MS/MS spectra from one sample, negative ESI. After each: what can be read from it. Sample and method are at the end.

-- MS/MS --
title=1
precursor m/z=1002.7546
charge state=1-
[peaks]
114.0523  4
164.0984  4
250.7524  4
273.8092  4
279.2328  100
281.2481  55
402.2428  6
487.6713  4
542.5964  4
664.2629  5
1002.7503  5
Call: Best ion formula, uncertain: C59H105NO9P-. Retention 12.7 min. Energy setting: 30.
Annotated peaks: 279.2328 C18H31O2-; 281.2481 C18H33O2-; 1002.7503 C59H105NO9P- precursor
Chance of each structure for C59H106NO9P [M-H]-: CCCCCC=CCC=CCCCCCCCC(=O)NCCOP(=O)(O)OCC(COC(=O)CCCCC=CCCCCCCCCCCC)OC(=O)CCCCCCCC=CCC=CCCCCC 0.05; CCCCCC=CCC=CCCCCCCCC(=O)NCCOP(=O)(O)OCC(COC(=O)CCCCCCCCCC=CCCCCCC)OC(=O)CCCCCCCC=CCC=CCCCCC 0.04; CCCCCC=CCC=CCCCCCCCC(=O)NCCOP(=O)(O)OCC(COC(=O)CCCCCCCC=CCCCCCCCC)OC(=O)CCCCCCCC=CCC=CCCCCC 0.04; other 0.87

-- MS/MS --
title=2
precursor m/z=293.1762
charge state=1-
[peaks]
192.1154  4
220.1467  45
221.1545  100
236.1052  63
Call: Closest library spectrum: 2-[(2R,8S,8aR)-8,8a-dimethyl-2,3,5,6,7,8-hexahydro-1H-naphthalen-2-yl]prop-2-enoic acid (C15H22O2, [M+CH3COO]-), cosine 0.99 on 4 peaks; too weak to name it. Candidate ion formulas, none certain: C17H25O4-, score 0.88. Retention 12.9 min. Energy setting: 30.

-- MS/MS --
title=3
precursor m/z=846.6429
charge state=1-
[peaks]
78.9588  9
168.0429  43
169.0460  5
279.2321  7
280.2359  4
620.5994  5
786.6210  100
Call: Tentatively the lipid SM 40:2;O3 (C45H89N2O7P, [M+HCOO]-). What was isolated is the M+1 isotope of that ion. Retention 12.7 min. Energy setting: 30.

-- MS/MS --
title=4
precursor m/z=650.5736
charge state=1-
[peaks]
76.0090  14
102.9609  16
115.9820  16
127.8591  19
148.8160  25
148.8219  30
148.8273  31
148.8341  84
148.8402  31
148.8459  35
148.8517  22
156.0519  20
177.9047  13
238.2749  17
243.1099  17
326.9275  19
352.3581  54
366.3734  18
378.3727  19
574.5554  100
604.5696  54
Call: Best ion formula, uncertain: C40H76NO5-. Some main peaks are unassigned, so the spectrum may be mixed. Retention 12.7 min. Energy setting: 30.

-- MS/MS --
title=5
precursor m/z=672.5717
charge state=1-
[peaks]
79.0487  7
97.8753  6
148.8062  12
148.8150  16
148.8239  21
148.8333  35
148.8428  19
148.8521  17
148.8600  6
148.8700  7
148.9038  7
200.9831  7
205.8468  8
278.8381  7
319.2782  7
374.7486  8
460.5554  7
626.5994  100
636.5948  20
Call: Reads as inorganic or metal-containing ion. Retention 12.9 min. Energy setting: 30.

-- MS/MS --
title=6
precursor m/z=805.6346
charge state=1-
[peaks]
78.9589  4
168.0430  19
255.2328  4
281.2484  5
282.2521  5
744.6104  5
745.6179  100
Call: Probably SM 38:1;O2, C43H87N2O6P, as [M+HCOO]-. What was isolated is the M+2 isotope of that ion. Retention 13.0 min. Energy setting: 30.

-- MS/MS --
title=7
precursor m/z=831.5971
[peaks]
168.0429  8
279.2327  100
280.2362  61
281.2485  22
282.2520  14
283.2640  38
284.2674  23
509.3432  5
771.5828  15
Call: Lipid PC 36:2 (C44H84NO8P, [M+HCOO]-); chains and positions are not fixed. What was isolated is the M+1 isotope of that ion. Retention 12.8 min. Energy setting: 30.

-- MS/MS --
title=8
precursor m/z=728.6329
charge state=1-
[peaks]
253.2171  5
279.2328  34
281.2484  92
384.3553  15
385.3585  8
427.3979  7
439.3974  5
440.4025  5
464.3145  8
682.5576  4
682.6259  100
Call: Ion formula C43H84NO7-; adduct and structure open. Class: Sphingolipids. What was isolated is the M+2 isotope of that ion. Retention 13.0 min. Energy setting: 30.

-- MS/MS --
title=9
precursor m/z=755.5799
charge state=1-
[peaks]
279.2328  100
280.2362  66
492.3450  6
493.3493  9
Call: Probably PE O-38:3, C43H82NO7P, as [M-H]-. What was isolated is the M+1 isotope of that ion. Retention 12.8 min. Energy setting: 30.

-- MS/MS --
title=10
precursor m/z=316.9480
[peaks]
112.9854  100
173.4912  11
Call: Reads as inorganic or metal-containing ion. A better scan would help confirm this. Retention 12.8 min. Energy setting: 30.

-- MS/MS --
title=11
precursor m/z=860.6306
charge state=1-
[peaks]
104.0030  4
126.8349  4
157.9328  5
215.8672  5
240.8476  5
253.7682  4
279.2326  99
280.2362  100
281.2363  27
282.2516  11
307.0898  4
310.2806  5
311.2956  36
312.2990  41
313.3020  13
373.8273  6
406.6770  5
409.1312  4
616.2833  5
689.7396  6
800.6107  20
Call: Ion formula C47H89NO10P-; adduct and structure open. What was isolated is the M+2 isotope of that ion. Retention 13.0 min. Energy setting: 30.

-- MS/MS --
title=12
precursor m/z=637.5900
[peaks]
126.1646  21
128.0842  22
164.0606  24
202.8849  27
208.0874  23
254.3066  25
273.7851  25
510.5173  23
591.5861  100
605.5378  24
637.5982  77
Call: Candidate ion formulas, none certain: C39H77N2O4-, score 0.26; C44H77O2-, score 0.12. Precursor loses CH2O2 to 591.5861. Retention 12.9 min. Energy setting: 30.

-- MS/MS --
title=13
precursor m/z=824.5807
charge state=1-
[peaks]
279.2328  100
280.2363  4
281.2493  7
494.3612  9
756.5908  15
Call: Probably PE O-38:2, C43H84NO7P, as [M-H+HCOONa]-. Another ion of the same compound would help confirm this. Retention 12.7 min. Energy setting: 30.
Annotated peaks: 279.2328 C18H31O2-; 281.2493 C18H33O2-; 494.3612 C25H53NO6P-

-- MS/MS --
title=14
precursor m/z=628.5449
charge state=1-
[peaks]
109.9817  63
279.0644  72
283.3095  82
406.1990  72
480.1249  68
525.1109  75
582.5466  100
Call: Reads as inorganic or metal-containing ion. A better scan would help confirm this. Retention 12.9 min. Energy setting: 30.

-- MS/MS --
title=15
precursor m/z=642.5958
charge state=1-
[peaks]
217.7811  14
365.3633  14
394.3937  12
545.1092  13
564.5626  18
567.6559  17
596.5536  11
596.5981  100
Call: Probably Cer 38:0;O2, C38H77NO3, as [M+HCOO]-. What was isolated is the M+2 isotope of that ion. Retention 12.9 min. Energy setting: 30.

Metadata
Source: Helicoverpa armigera
Mass spectrometer: Thermo Fusion Tribrid Orbitrap
Time: early response (0.5-6 h)
Medium: artificial diet
Material: whole larvae
Treatment: artificial diet (control)
Method: negative mode
Run details: sample source: Early
Dataset: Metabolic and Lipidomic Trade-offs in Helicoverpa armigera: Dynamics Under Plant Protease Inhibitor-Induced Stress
